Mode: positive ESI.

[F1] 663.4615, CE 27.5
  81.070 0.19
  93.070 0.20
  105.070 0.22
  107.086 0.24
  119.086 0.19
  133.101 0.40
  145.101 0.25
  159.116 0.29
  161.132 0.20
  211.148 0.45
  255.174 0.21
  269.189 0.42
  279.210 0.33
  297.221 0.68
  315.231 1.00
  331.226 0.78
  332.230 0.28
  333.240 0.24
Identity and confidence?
Best ion formula, uncertain: C42H63O6+.
Fragment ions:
  81.070 = C6H9+
  93.070 = C7H9+
  105.070 = C8H9+
  107.086 = C8H11+
  119.086 = C9H11+
  133.101 = C10H13+
  145.101 = C11H13+
  159.116 = C12H15+
  161.132 = C12H17+
  211.148 = C16H19+
  255.174 = C18H23O+
  297.221 = C21H29O+
  315.231 = C21H31O2+
  331.226 = C21H31O3+

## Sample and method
Source given for the study: Crataegus pinnatifida
Acquired on: Q Exactive
Title: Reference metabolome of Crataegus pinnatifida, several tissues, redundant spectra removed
